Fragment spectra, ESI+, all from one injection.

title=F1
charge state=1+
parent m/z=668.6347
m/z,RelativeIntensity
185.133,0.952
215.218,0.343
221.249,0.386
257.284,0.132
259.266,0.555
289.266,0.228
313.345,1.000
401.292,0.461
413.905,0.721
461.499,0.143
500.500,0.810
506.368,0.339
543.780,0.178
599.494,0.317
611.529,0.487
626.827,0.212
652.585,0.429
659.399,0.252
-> Ion formula probably C45H82NO2+. Eluted at 29.4 min.

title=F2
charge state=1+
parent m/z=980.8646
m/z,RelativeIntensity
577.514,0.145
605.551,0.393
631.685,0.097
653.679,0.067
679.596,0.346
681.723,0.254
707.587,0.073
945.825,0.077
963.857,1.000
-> Ion formula probably C63H114NO6+. Eluted at 28.6 min.

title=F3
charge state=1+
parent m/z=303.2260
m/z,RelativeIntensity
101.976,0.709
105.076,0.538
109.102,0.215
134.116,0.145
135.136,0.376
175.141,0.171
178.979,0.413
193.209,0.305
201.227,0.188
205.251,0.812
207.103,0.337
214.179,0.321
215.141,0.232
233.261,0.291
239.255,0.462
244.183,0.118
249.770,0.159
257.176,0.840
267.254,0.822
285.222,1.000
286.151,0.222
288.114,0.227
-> Ion formula probably C13H32N2NaO4+. This ion alone may not settle the call. Some main peaks are unassigned, so the spectrum may be mixed. Eluted at 29.4 min.

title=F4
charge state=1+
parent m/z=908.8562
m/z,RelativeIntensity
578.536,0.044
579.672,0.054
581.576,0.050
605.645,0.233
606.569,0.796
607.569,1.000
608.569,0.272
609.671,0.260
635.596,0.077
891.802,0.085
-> Ion formula probably C57H112NO6+. The selected precursor is its M+2 isotope peak. Eluted at 29.6 min.

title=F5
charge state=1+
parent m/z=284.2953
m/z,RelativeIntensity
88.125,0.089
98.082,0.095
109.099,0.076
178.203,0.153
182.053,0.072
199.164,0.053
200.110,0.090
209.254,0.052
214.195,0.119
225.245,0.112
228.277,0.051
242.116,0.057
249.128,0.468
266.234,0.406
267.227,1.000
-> Ion formula probably C18H38NO+. Some main peaks are unassigned, so the spectrum may be mixed. Eluted at 28.7 min.

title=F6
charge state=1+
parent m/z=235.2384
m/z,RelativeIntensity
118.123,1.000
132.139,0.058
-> Ion formula probably C12H31N2O2+. Eluted at 28.8 min.

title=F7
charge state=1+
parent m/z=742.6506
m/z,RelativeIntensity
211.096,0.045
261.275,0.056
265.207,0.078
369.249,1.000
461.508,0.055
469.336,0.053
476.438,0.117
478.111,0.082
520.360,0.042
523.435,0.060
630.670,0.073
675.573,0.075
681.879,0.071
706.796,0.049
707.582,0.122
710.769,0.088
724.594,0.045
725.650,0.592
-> Ion formula probably C51H84NO2+. A better scan would help confirm this. Eluted at 28.5 min.

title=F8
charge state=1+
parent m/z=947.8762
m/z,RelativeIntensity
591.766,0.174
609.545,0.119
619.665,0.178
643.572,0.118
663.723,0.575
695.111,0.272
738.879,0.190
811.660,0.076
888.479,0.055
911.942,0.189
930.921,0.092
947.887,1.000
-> Ion formula C59H115N2O6+; adduct and structure open. This ion alone may not settle the call. Eluted at 29.5 min.

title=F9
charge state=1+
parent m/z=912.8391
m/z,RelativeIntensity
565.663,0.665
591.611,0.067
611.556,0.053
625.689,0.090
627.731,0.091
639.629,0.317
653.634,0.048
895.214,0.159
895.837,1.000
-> Ion formula probably C59H110NO5+. Eluted at 29.1 min.
Candidates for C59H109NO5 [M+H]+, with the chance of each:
  CCCCCC=CCC=CCCCCCCCCCCCC(=O)OCCCCCCCCC=CCCCCCCCCCC(=O)NC(CO)C(O)C=CCCCCCCCCCCCC 0.06
  CCCCCCC=CCC=CCCCCCCCCCC(=O)OCCCCCCCCCCCC=CCCCCCCCC(=O)NC(CO)C(O)C=CCCCCCCCCCCCC 0.06
  CCCCCC=CCC=CCCCCCCCCCCCC(=O)OCCCCCCCCCCCC=CCCCCCCCCCC(=O)NC(CO)C(O)C=CCCCCCCCCC 0.04
  CCCCCCC=CCC=CCCCCCCCCCC(=O)OCCCCCCCCCCCC=CCCCCCCCCCC(=O)NC(CO)C(O)C=CCCCCCCCCCC 0.04
  CCCCCC=CCC=CCCCCCCCCCCCC(=O)OCCCCCCCCCC=CCCCCCCCC(=O)NC(CO)C(O)C=CCCCCCCCCCCCCC 0.04
  something else 0.76

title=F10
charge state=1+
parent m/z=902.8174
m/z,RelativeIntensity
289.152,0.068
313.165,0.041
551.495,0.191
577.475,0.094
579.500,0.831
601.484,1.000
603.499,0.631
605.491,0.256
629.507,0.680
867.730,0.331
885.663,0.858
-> Ion formula probably C57H108NO6+. Some main peaks are unassigned, so the spectrum may be mixed. Eluted at 28.5 min.

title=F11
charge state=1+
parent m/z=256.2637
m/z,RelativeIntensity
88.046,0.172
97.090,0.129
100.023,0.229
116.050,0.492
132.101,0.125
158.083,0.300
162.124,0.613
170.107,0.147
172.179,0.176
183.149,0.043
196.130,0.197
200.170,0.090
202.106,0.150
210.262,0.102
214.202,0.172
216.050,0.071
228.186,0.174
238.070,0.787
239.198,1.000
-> Ion formula probably C16H34NO+. A better scan would help confirm this. Some main peaks are unassigned, so the spectrum may be mixed. Eluted at 29.2 min.

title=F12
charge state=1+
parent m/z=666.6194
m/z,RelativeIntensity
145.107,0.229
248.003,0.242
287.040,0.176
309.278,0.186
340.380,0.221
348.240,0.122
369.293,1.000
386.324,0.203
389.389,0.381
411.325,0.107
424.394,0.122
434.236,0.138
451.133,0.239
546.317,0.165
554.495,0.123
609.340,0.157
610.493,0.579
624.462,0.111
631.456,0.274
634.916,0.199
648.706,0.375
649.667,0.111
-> Ion formula probably C45H80NO2+. A better scan would help confirm this. Eluted at 28.7 min.

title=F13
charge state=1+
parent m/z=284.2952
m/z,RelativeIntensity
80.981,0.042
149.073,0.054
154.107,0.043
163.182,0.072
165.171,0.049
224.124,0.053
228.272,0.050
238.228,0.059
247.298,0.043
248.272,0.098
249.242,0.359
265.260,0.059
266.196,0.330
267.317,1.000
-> Ion formula probably C18H38NO+. Some main peaks are unassigned, so the spectrum may be mixed. Eluted at 29.3 min.

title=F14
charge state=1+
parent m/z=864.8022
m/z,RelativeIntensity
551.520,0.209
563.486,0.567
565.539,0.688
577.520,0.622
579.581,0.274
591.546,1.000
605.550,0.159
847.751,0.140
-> Ion formula probably C54H106NO6+. Eluted at 28.6 min.

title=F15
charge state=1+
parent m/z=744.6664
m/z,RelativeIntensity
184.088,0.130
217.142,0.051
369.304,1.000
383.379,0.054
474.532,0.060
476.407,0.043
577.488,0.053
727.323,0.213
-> Ion formula probably C51H86NO2+. Eluted at 29.0 min.

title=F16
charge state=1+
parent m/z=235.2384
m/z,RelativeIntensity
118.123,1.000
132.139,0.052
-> Ion formula probably C12H31N2O2+. Eluted at 29.5 min.

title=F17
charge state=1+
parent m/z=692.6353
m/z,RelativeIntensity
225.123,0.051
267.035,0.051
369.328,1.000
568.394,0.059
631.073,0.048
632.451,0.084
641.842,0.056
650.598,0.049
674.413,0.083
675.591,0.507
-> Ion formula probably C47H82NO2+. A better scan would help confirm this. Eluted at 28.8 min.

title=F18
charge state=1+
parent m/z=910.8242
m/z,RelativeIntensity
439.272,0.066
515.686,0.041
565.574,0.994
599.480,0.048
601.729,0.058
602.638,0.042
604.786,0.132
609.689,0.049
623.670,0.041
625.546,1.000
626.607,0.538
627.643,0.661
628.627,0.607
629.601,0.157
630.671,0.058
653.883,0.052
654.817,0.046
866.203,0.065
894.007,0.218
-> Ion formula probably C59H108NO5+. Eluted at 28.9 min.

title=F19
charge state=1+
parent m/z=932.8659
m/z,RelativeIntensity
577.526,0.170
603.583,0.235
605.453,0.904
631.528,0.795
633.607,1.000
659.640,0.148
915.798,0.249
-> Ion formula probably C59H114NO6+. Some main peaks are unassigned, so the spectrum may be mixed. Eluted at 29.5 min.

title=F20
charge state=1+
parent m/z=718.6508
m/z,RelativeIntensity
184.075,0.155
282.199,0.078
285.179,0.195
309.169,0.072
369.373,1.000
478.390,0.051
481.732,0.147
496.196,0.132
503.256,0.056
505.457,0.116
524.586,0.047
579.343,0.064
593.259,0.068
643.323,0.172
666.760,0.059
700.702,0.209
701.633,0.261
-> Ion formula probably C49H84NO2+. A better scan would help confirm this. Eluted at 28.9 min.

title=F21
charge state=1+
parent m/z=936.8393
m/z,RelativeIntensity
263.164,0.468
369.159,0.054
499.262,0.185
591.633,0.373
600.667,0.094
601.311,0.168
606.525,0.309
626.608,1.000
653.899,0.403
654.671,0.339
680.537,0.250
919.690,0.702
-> Ion formula probably C61H110NO5+. A better scan would help confirm this. Eluted at 28.9 min.

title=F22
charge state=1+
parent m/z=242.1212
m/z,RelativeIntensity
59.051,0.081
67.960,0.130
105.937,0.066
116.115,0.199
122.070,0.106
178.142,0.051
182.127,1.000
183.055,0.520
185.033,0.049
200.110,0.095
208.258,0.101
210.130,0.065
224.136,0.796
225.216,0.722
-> Ion formula probably C12H20NO2S+. A better scan would help confirm this. Some main peaks are unassigned, so the spectrum may be mixed. Eluted at 29.3 min.

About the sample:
Species: Homo sapiens
Acquired on: LTQ Orbitrap Velos
Study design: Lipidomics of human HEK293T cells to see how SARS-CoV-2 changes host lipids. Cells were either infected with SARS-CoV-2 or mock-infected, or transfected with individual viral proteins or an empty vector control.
Material: cells
Treatment: SARS-CoV-2 infection (USA-WA1/2020)
Strain: HEK293T-ACE2
Title: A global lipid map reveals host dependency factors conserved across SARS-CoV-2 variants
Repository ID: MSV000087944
